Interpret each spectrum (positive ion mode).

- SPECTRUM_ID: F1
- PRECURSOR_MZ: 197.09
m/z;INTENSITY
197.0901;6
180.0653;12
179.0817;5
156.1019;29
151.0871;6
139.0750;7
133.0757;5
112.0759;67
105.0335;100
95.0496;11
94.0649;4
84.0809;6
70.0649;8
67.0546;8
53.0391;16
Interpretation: Low-mass fragments fit 112.0759 C6H10NO+, 84.0809 C5H10N+, 70.0649 C4H8N+, 67.0546 C5H7+, 53.0391 C4H5+. No confident formula. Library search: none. Retention 4.8 min.

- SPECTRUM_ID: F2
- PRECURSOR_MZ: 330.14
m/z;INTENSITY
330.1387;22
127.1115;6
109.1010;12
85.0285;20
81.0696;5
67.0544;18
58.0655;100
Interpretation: Low-mass fragments fit 127.1115 C8H15O+, 109.1010 C8H13+, 85.0285 C4H5O2+, 81.0696 C6H9+, 67.0544 C5H7+, 58.0655 C3H8N+. No confident formula. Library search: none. Retention 4.6 min.

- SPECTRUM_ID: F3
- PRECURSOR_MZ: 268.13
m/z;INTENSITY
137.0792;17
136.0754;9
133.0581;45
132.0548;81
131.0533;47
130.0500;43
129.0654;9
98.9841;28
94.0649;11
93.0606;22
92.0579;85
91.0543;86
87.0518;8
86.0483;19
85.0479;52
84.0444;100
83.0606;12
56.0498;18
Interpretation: Low-mass fragments fit 136.0754 C8H10NO+, 130.0500 C5H8NO3+, 129.0654 C5H9N2O2+, 91.0543 C7H7+, 84.0444 C4H6NO+, 83.0606 C4H7N2+, 56.0498 C3H6N+. No confident formula. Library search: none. Retention 4.5 min.

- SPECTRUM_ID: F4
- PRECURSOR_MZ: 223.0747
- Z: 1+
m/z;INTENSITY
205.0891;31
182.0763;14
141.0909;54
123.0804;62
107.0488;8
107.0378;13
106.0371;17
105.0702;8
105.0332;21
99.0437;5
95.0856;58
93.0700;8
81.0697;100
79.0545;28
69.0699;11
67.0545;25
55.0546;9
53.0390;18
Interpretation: Low-mass fragments fit 141.0909 C8H13O2+, 105.0702 C8H9+, 105.0332 C7H5O+, 95.0856 C7H11+, 93.0700 C7H9+, 81.0697 C6H9+, 79.0545 C6H7+, 69.0699 C5H9+, 67.0545 C5H7+, 55.0546 C4H7+, 53.0390 C4H5+. No confident formula. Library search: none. Retention 5.0 min.

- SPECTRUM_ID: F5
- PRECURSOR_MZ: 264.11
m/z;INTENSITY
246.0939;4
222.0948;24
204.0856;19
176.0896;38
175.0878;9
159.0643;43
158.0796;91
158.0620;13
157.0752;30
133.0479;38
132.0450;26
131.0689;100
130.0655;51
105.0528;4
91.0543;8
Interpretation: Low-mass fragments fit 130.0655 C9H8N+, 91.0543 C7H7+. No confident formula. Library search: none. Retention 4.8 min.

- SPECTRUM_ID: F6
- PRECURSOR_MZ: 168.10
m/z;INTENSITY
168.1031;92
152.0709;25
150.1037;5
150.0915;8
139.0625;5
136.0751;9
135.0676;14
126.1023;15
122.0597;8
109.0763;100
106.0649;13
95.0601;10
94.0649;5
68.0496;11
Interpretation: Low-mass fragments fit 126.1023 C6H12N3+, 122.0597 C7H8NO+, 109.0763 C6H9N2+, 106.0649 C7H8N+, 95.0601 C5H7N2+, 94.0649 C6H8N+. No confident formula. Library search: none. Retention 4.5 min.

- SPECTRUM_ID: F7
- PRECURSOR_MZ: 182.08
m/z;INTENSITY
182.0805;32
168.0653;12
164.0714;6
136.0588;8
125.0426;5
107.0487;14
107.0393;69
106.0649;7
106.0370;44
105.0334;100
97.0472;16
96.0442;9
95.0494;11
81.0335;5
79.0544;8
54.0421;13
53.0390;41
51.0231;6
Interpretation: Low-mass fragments fit 168.0653 C8H10NO3+, 107.0487 C7H7O+, 106.0649 C7H8N+, 96.0442 C5H6NO+, 95.0494 C6H7O+, 81.0335 C5H5O+, 79.0544 C6H7+, 53.0390 C4H5+, 51.0231 C4H3+. No confident formula. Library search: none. Retention 4.6 min.

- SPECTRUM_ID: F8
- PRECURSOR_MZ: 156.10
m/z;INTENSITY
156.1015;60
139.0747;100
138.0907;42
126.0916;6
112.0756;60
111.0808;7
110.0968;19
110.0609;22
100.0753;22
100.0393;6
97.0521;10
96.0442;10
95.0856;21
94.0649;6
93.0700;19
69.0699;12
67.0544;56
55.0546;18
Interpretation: Low-mass fragments fit 112.0756 C6H10NO+, 100.0753 C5H10NO+, 100.0393 C4H6NO2+, 96.0442 C5H6NO+, 95.0856 C7H11+, 94.0649 C6H8N+, 93.0700 C7H9+, 69.0699 C5H9+. No confident formula. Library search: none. Retention 4.5 min.

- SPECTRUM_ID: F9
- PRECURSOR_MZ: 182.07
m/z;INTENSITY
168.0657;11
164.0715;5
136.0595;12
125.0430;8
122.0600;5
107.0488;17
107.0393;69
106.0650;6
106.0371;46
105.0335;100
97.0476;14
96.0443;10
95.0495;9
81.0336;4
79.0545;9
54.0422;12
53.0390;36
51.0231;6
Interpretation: Low-mass fragments fit 168.0657 C8H10NO3+, 107.0488 C7H7O+, 106.0650 C7H8N+, 79.0545 C6H7+, 53.0390 C4H5+, 51.0231 C4H3+. No confident formula. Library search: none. Retention 4.6 min.

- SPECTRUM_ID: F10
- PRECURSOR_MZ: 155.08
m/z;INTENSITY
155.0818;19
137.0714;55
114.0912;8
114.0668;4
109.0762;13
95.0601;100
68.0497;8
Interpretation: Low-mass fragments fit 137.0714 C7H9N2O+, 109.0762 C6H9N2+, 95.0601 C5H7N2+, 68.0497 C4H6N+. No confident formula. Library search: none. Retention 5.1 min.

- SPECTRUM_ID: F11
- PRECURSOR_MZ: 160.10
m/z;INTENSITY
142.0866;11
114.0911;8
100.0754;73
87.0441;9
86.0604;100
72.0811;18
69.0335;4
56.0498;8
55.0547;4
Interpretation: No confident formula. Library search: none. Retention 4.9 min.

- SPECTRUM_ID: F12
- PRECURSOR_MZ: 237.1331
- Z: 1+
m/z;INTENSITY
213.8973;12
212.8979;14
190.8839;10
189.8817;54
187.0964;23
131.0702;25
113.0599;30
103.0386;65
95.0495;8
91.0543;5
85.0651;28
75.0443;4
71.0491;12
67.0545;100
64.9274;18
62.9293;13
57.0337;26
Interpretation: Low-mass fragments fit 131.0702 C6H11O3+, 103.0386 C4H7O3+, 85.0651 C5H9O+, 71.0491 C4H7O+, 57.0337 C3H5O+. No confident formula. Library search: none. Retention 5.2 min.

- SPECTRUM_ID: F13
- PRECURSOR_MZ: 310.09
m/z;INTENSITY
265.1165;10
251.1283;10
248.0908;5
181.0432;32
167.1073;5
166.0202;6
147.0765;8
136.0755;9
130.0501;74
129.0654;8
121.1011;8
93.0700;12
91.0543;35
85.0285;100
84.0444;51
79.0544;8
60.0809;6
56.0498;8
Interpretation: Low-mass fragments fit 147.0765 C5H11N2O3+, 136.0755 C8H10NO+, 130.0501 C5H8NO3+, 93.0700 C7H9+, 91.0543 C7H7+, 85.0285 C4H5O2+, 84.0444 C4H6NO+, 79.0544 C6H7+, 60.0809 C3H10N+, 56.0498 C3H6N+. No confident formula. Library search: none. Retention 4.5 min.

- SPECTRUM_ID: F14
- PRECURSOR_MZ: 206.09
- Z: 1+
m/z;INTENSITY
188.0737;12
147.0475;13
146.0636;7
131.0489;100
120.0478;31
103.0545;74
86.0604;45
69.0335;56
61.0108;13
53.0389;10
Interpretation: Low-mass fragments fit 86.0604 C4H8NO+, 69.0335 C4H5O+, 53.0389 C4H5+. No confident formula. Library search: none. Retention 4.5 min.

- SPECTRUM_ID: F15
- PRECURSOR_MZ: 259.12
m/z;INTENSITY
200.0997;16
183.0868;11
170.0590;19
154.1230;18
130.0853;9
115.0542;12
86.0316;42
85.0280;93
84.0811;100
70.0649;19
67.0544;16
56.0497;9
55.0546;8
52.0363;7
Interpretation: Low-mass fragments fit 154.1230 C9H16NO+, 115.0542 C9H7+, 85.0280 C4H5O2+, 84.0811 C5H10N+, 70.0649 C4H8N+, 67.0544 C5H7+, 56.0497 C3H6N+, 55.0546 C4H7+. No confident formula. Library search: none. Retention 5.0 min.

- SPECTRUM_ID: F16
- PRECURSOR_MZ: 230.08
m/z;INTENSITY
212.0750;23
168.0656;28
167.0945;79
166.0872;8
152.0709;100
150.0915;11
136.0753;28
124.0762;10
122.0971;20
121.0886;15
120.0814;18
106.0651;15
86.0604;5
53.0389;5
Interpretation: Low-mass fragments fit 168.0656 C8H10NO3+, 152.0709 C8H10NO2+, 150.0915 C9H12NO+, 136.0753 C8H10NO+, 124.0762 C7H10NO+, 106.0651 C7H8N+. No confident formula. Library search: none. Retention 5.0 min.

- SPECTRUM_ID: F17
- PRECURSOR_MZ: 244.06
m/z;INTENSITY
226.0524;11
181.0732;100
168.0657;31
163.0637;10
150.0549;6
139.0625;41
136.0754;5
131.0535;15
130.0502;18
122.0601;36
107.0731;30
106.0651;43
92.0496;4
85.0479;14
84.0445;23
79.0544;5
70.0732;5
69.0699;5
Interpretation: Low-mass fragments fit 168.0657 C8H10NO3+, 130.0502 C5H8NO3+, 122.0601 C7H8NO+, 106.0651 C7H8N+, 84.0445 C4H6NO+, 79.0544 C6H7+, 69.0699 C5H9+. No confident formula. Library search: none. Retention 4.5 min.

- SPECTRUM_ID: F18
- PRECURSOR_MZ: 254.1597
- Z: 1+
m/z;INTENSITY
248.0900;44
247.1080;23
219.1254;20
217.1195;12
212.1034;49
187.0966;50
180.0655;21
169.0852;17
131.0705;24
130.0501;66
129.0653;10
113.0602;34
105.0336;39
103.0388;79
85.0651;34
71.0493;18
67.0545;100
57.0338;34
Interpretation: No confident formula. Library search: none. Retention 5.1 min.

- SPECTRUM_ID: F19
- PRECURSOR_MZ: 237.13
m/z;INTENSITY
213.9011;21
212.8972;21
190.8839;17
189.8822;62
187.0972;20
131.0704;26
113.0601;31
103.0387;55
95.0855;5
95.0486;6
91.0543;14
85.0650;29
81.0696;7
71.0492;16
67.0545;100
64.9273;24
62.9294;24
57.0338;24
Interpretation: Low-mass fragments fit 95.0855 C7H11+, 91.0543 C7H7+, 85.0650 C5H9O+, 81.0696 C6H9+, 71.0492 C4H7O+, 67.0545 C5H7+, 57.0338 C3H5O+. No confident formula. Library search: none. Retention 4.9 min.

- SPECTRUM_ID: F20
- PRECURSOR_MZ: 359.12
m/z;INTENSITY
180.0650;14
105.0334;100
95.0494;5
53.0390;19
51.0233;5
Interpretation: Low-mass fragments fit 95.0494 C6H7O+, 53.0390 C4H5+, 51.0233 C4H3+. No confident formula. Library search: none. Retention 4.5 min.

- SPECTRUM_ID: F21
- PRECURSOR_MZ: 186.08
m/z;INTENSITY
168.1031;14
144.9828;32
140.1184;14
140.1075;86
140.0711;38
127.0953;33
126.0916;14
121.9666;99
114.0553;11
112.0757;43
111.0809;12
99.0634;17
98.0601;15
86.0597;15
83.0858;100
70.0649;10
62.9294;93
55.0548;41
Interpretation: Low-mass fragments fit 111.0809 C7H11O+, 83.0858 C6H11+, 70.0649 C4H8N+. No confident formula. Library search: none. Retention 4.9 min.

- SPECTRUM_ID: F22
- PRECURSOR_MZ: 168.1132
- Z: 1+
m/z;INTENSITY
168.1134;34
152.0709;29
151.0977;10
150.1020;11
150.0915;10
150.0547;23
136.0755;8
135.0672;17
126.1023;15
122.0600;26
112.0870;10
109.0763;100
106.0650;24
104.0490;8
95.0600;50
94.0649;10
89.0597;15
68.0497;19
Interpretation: Low-mass fragments fit 136.0755 C8H10NO+, 126.1023 C6H12N3+, 122.0600 C7H8NO+, 112.0870 C5H10N3+, 109.0763 C6H9N2+, 106.0650 C7H8N+, 95.0600 C5H7N2+, 94.0649 C6H8N+, 89.0597 C4H9O2+, 68.0497 C4H6N+. No confident formula. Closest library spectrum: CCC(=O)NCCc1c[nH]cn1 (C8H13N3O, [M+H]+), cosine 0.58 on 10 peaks; too weak to name it. Retention 4.9 min.

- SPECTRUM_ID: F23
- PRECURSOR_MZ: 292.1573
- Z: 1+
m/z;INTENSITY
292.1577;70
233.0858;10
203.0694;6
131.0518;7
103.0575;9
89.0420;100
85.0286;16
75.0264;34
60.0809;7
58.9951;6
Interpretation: Low-mass fragments fit 85.0286 C4H5O2+, 60.0809 C3H10N+. No confident formula. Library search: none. Retention 4.7 min.

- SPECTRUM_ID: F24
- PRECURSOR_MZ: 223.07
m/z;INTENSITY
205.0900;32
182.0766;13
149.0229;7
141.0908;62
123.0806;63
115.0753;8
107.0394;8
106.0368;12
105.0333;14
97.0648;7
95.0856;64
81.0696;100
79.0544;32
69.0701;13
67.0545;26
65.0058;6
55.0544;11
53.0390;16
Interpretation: Low-mass fragments fit 149.0229 C8H5O3+, 123.0806 C8H11O+, 115.0753 C6H11O2+, 97.0648 C6H9O+, 81.0696 C6H9+, 79.0544 C6H7+, 69.0701 C5H9+, 67.0545 C5H7+, 55.0544 C4H7+, 53.0390 C4H5+. No confident formula. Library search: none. Retention 5.2 min.

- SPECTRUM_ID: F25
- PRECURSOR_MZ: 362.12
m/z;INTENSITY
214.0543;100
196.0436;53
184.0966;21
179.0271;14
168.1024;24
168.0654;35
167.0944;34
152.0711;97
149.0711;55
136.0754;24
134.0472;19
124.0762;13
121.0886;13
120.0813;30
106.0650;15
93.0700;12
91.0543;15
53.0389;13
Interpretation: Low-mass fragments fit 168.1024 C9H14NO2+, 168.0654 C8H10NO3+, 152.0711 C8H10NO2+, 136.0754 C8H10NO+, 124.0762 C7H10NO+, 120.0813 C8H10N+, 106.0650 C7H8N+, 93.0700 C7H9+, 91.0543 C7H7+, 53.0389 C4H5+. No confident formula. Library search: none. Retention 4.5 min.

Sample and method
Organism or sample type: Homo sapiens
Mass spectrometer: Q Exactive
Preparation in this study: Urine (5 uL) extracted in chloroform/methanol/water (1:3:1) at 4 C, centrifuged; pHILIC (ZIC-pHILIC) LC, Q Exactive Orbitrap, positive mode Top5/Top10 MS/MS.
Method: pHILIC, Q Exactive, positive mode MS/MS
Extract: chloroform/methanol/water (1:3:1)
Smoking: ExSmoker
Material: urine
Clinical group: resistant hypertension patients
Title: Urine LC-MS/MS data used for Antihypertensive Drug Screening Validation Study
